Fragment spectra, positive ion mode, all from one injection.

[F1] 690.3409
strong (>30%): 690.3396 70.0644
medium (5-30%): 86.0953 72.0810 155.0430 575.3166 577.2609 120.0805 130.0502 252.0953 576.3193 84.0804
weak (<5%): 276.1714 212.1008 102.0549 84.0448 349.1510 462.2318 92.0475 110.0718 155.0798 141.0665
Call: By mass alone: 130.0502 C5H8NO3+, 120.0805 C8H10N+, 102.0549 C4H8NO2+, 84.0804 C5H10N+, 84.0448 C4H6NO+, 72.0810 C4H10N+. Often a marker: 120.0805 (phenylalanine immonium); isomers are possible. No formula scored well. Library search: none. tR 508 s.

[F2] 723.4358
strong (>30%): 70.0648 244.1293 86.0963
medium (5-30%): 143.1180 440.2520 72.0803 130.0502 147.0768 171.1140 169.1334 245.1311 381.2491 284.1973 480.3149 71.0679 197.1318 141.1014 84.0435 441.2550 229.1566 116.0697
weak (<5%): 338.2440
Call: By mass alone: 147.0768 C5H11N2O3+, 143.1180 C7H15N2O+, 130.0502 C5H8NO3+, 86.0963 C5H12N+, 72.0803 C4H10N+, 70.0648 C4H8N+. Often a marker: 86.0963 (leucine or isoleucine immonium), 70.0648 (proline immonium); isomers are possible. No formula scored well. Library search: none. tR 508 s.

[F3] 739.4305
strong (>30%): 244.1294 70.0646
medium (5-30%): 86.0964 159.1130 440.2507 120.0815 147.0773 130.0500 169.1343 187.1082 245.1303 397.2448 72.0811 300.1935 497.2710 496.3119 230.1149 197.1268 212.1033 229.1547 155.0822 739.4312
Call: By mass alone: 169.1343 C9H17N2O+, 159.1130 C7H15N2O2+, 130.0500 C5H8NO3+, 120.0815 C8H10N+, 86.0964 C5H12N+, 72.0811 C4H10N+, 70.0646 C4H8N+. Often a marker: 86.0964 (leucine or isoleucine immonium), 70.0646 (proline immonium); isomers are possible. No formula scored well. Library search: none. tR 508 s.

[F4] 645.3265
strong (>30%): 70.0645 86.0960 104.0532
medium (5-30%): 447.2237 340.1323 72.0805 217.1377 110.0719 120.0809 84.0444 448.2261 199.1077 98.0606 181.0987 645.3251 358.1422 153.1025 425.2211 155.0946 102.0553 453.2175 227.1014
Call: By mass alone: 153.1025 C8H13N2O+, 120.0809 C8H10N+, 102.0553 C4H8NO2+, 98.0606 C5H8NO+, 86.0960 C5H12N+, 84.0444 C4H6NO+, 72.0805 C4H10N+, 70.0645 C4H8N+. Often a marker: 120.0809 (phenylalanine immonium), 86.0960 (leucine or isoleucine immonium), 84.0444 (glutamate or glutamine fragment); isomers are possible. No formula scored well. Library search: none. tR 509 s.

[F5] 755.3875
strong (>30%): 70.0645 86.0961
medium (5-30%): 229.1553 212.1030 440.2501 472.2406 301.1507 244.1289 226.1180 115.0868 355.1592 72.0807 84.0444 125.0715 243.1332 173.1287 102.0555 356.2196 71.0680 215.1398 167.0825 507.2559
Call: By mass alone: 173.1287 C8H17N2O2+, 125.0715 C6H9N2O+, 115.0868 C5H11N2O+, 102.0555 C4H8NO2+, 86.0961 C5H12N+, 84.0444 C4H6NO+, 72.0807 C4H10N+, 70.0645 C4H8N+. Often a marker: 86.0961 (leucine or isoleucine immonium), 70.0645 (proline immonium); isomers are possible. No formula scored well. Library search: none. tR 509 s.

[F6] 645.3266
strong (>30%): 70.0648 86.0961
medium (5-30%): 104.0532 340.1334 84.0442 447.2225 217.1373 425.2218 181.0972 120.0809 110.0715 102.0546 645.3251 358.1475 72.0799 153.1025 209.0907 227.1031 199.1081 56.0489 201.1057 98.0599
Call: By mass alone: 153.1025 C8H13N2O+, 120.0809 C8H10N+, 110.0715 C5H8N3+, 102.0546 C4H8NO2+, 86.0961 C5H12N+, 84.0442 C4H6NO+, 70.0648 C4H8N+, 56.0489 C3H6N+. Often a marker: 86.0961 (leucine or isoleucine immonium), 84.0442 (glutamate or glutamine fragment), 70.0648 (proline immonium); isomers are possible. No formula scored well. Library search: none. tR 509 s.

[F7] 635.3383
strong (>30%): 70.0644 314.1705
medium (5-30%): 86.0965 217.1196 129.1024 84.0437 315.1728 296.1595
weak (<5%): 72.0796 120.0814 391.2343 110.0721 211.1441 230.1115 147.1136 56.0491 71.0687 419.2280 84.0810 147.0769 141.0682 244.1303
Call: Ion C30H47N6O9+, likely [M+H]+ of C30H46N6O9; structure open. (p = 0.75). tR 510 s.
Peak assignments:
- 70.0644 C4H8N+
- 84.0437 C4H6NO+
- 86.0965 C5H12N+
- 110.0721 C5H8N3+
- 120.0814 C8H10N+
- 129.1024 C6H13N2O+
- 211.1441 C11H19N2O2+
- 314.1705 C14H24N3O5+
Chance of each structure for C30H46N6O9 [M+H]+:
- CC(C)CC(NC(=O)C1CCCN1C(=O)C1CCC(=O)N1)C(=O)N1CCCC1C(=O)N1CCCC1C(=O)NC(C(=O)O)C(C)O (in silico) 0.12
- something else 0.88

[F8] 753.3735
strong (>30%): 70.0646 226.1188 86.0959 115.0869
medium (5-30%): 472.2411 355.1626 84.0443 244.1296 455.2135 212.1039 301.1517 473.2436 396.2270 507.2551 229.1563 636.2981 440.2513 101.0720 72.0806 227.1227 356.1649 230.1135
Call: Tentative composition C33H53N8O12+. This scan alone may not settle the call. (p = 0.78). tR 510 s.
Peak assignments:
- 70.0646 C4H8N+
- 72.0806 C4H10N+
- 84.0443 C4H6NO+
- 86.0959 C5H12N+
- 101.0720 C4H9N2O+
- 115.0869 C5H11N2O+
- 212.1039 C9H14N3O3+
- 226.1188 C10H16N3O3+
- 230.1135 C9H16N3O4+
- 636.2981 C28H42N7O10+

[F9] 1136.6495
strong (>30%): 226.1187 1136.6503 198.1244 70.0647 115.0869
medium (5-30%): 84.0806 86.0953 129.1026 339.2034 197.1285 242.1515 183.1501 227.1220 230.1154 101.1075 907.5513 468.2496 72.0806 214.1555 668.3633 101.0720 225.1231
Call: By mass alone: 129.1026 C6H13N2O+, 115.0869 C5H11N2O+, 101.1075 C5H13N2+, 84.0806 C5H10N+, 72.0806 C4H10N+, 70.0647 C4H8N+. Often a marker: 84.0806 (lysine or pipecolate immonium), 70.0647 (proline immonium); isomers are possible. No formula scored well. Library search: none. tR 510 s.

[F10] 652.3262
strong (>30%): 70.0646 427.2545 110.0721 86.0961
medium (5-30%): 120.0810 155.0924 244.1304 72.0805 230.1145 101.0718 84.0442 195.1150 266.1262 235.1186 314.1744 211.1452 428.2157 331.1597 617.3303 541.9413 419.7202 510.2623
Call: By mass alone: 155.0924 C6H11N4O+, 120.0810 C8H10N+, 101.0718 C4H9N2O+, 86.0961 C5H12N+, 84.0442 C4H6NO+, 72.0805 C4H10N+, 70.0646 C4H8N+. Often a marker: 120.0810 (phenylalanine immonium), 86.0961 (leucine or isoleucine immonium), 70.0646 (proline immonium); isomers are possible. No formula scored well. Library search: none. tR 510 s.

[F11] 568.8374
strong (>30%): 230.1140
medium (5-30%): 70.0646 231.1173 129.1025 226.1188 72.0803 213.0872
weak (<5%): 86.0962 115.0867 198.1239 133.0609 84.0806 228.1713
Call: By mass alone: 129.1025 C6H13N2O+, 72.0803 C4H10N+, 70.0646 C4H8N+. Often a marker: 70.0646 (proline immonium); isomers are possible. No formula scored well. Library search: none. tR 510 s.

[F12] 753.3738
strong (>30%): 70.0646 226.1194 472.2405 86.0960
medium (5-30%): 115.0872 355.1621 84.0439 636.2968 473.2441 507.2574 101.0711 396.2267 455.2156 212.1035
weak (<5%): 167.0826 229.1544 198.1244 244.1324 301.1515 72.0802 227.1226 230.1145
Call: Tentative composition C33H53N8O12+. This scan alone may not settle the call. (p = 0.75). tR 510 s.
Peak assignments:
- 70.0646 C4H8N+
- 72.0802 C4H10N+
- 84.0439 C4H6NO+
- 86.0960 C5H12N+
- 101.0711 C4H9N2O+
- 115.0872 C5H11N2O+
- 167.0826 C8H11N2O2+
- 198.1244 C9H16N3O2+
- 212.1035 C9H14N3O3+
- 226.1194 C10H16N3O3+
- 229.1544 C11H21N2O3+
- 636.2968 C28H42N7O10+

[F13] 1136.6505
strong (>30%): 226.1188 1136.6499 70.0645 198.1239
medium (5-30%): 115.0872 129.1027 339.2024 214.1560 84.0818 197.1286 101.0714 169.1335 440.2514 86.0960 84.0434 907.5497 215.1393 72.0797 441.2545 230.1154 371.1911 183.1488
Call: By mass alone: 129.1027 C6H13N2O+, 115.0872 C5H11N2O+, 101.0714 C4H9N2O+, 86.0960 C5H12N+, 70.0645 C4H8N+. Often a marker: 70.0645 (proline immonium); isomers are possible. No formula scored well. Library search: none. tR 510 s.

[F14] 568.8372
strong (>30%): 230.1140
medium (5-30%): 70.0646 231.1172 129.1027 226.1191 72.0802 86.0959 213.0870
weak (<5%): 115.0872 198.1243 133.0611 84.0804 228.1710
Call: By mass alone: 129.1027 C6H13N2O+, 86.0959 C5H12N+, 72.0802 C4H10N+, 70.0646 C4H8N+. Often a marker: 70.0646 (proline immonium); isomers are possible. No formula scored well. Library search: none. tR 511 s.

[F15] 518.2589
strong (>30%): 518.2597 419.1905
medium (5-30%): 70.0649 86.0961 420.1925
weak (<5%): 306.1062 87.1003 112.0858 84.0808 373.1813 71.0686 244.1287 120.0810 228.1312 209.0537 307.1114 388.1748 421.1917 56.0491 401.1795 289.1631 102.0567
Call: Tentative composition C23H37N5NaO7+. (p = 0.58). tR 512 s.
Peak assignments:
- 56.0491 C3H6N+
- 70.0649 C4H8N+
- 84.0808 C5H10N+
- 86.0961 C5H12N+
- 120.0810 C8H10N+
- 209.0537 C7H10N2NaO4+
- 244.1287 C10H18N3O4+
- 401.1795 C18H26N4NaO5+
- 419.1905 C18H28N4NaO6+
- 518.2597 C23H37N5NaO7+ (precursor)

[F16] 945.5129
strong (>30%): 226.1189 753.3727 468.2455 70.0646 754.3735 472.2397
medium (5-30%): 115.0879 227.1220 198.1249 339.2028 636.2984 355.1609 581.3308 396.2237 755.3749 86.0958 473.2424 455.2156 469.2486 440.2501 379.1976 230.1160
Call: By mass alone: 86.0958 C5H12N+, 70.0646 C4H8N+. Often a marker: 70.0646 (proline immonium); isomers are possible. No formula scored well. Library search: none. tR 512 s.

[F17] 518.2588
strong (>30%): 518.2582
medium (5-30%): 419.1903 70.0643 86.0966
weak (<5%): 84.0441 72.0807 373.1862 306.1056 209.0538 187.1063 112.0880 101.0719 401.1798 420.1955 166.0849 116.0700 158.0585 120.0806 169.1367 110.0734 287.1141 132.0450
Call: Ion C23H37N5NaO7+, likely [M+Na]+ of C23H37N5O7; structure open. Class: Polypeptides. (p = 0.83). tR 512 s.
Peak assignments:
- 70.0643 C4H8N+
- 72.0807 C4H10N+
- 84.0441 C4H6NO+
- 86.0966 C5H12N+
- 101.0719 C4H9N2O+
- 116.0700 C5H10NO2+
- 120.0806 C8H10N+
- 132.0450 C8H6NO+
- 158.0585 C8H9NNaO+
- 209.0538 C7H10N2NaO4+
- 401.1798 C18H26N4NaO5+
- 419.1903 C18H28N4NaO6+
- 518.2582 C23H37N5NaO7+ (precursor)
Chance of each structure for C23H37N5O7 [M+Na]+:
- CCC(C)C(NC(=O)C1CCCN1C(=O)CNC(=O)C1CCC(=O)N1)C(=O)NC(C(=O)O)C(C)C (in silico) 0.06
- CC(C)CC(NC(=O)C1CCCN1C(=O)CNC(=O)C1CCC(=O)N1)C(=O)NC(C(=O)O)C(C)C (in silico) 0.04
- something else 0.90

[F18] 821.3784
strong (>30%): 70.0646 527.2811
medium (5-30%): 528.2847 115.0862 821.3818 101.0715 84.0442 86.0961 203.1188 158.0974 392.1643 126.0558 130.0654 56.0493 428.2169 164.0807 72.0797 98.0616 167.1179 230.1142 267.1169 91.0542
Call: By mass alone: 130.0654 C9H8N+, 126.0558 C6H8NO2+, 115.0862 C5H11N2O+, 101.0715 C4H9N2O+, 91.0542 C7H7+, 86.0961 C5H12N+, 84.0442 C4H6NO+, 70.0646 C4H8N+, 56.0493 C3H6N+. Often a marker: 70.0646 (proline immonium); isomers are possible. No formula scored well. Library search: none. tR 512 s.

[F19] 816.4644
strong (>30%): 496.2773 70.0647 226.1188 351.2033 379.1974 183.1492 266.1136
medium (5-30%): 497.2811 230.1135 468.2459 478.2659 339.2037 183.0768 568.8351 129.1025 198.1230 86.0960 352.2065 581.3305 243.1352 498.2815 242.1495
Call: By mass alone: 129.1025 C6H13N2O+, 86.0960 C5H12N+, 70.0647 C4H8N+. Often a marker: 70.0647 (proline immonium); isomers are possible. No formula scored well. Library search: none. tR 513 s.

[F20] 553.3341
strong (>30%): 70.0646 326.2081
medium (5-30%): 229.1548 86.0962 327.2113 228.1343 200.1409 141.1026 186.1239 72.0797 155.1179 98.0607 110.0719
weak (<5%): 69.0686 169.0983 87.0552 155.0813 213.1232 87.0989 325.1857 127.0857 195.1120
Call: [M+H]+ of C26H44N6O7; a weak lead is CCC(C)C(NC(=O)C(N)CC(N)=O)C(=O)N1CCCC1C(=O)N1CCCC1C(=O)NC(CC(C)C)C(=O)O or something close to it. Class: Polypeptides. (p = 0.52). tR 513 s.
Peak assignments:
- 70.0646 C4H8N+
- 86.0962 C5H12N+
- 98.0607 C5H8NO+
- 110.0719 C5H8N3+
- 141.1026 C7H13N2O+
- 155.1179 C8H15N2O+
- 186.1239 C8H16N3O2+
- 228.1343 C10H18N3O3+
- 229.1548 C11H21N2O3+
- 326.2081 C16H28N3O4+
Chance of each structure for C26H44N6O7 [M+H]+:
- CCC(C)C(NC(=O)C(N)CC(N)=O)C(=O)N1CCCC1C(=O)N1CCCC1C(=O)NC(CC(C)C)C(=O)O 0.30
- CCC(C)C(NC(=O)C1CCCN1C(=O)C1CCCN1C(=O)C(NC(=O)C(N)CC(N)=O)C(C)CC)C(=O)O (in silico) 0.10
- something else 0.60

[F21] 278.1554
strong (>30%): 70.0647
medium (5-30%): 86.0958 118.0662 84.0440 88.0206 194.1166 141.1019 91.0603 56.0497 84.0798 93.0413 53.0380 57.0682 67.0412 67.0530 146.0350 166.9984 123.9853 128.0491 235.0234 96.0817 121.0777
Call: Likely COC(=O)C1C(c2ccc(F)cc2)CC2CCC1N2C (C16H20FNO2, [M+H]+). (p = 0.71). tR 513 s.
Peak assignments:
- 53.0380 C4H5+
- 56.0497 C3H6N+
- 70.0647 C4H8N+ pyrrolinium (proline/pyrrolidine immonium)
- 84.0440 C4H6NO+
- 86.0958 C5H12N+
- 96.0817 C6H10N+
- 128.0491 C9H6N+
Chance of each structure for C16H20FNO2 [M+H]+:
- COC(=O)C1C(c2ccc(F)cc2)CC2CCC1N2C 0.71
- something else 0.29

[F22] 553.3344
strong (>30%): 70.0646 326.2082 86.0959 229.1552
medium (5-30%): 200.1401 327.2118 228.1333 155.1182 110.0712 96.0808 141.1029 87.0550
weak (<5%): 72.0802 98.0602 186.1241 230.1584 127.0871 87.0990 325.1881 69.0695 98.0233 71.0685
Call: [M+H]+ of C26H44N6O7; a weak lead is CCC(C)C(NC(=O)C(N)CC(N)=O)C(=O)N1CCCC1C(=O)N1CCCC1C(=O)NC(CC(C)C)C(=O)O or something close to it. (p = 0.53). tR 514 s.
Peak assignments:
- 70.0646 C4H8N+
- 72.0802 C4H10N+
- 86.0959 C5H12N+
- 87.0550 C3H7N2O+
- 96.0808 C6H10N+
- 98.0602 C5H8NO+
- 110.0712 C5H8N3+
- 141.1029 C7H13N2O+
- 155.1182 C8H15N2O+
- 186.1241 C8H16N3O2+
- 200.1401 C9H18N3O2+
- 228.1333 C8H16N6O2+•
- 229.1552 C11H21N2O3+
- 326.2082 C16H28N3O4+
Chance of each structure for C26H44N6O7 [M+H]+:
- CCC(C)C(NC(=O)C(N)CC(N)=O)C(=O)N1CCCC1C(=O)N1CCCC1C(=O)NC(CC(C)C)C(=O)O 0.30
- CCC(C)C(NC(=O)C1CCCN1C(=O)C1CCCN1C(=O)C(NC(=O)C(N)CC(N)=O)C(C)CC)C(=O)O (in silico) 0.10
- something else 0.60

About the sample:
Organism or sample type: Pseudomonas aeruginosa
MS platform: timsTOF Pro
Study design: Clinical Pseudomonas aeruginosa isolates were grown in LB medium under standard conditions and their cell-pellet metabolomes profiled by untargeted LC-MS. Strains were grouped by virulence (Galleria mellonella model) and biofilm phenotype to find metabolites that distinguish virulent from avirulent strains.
This injection: extract: methanol; method: reversed-phase C18 LC-MS, ESI positive, timsTOF Pro; strain: isolate ESP058; medium: LB medium; time: grown to OD600 about 2; material: bacterial cell pellet
Title: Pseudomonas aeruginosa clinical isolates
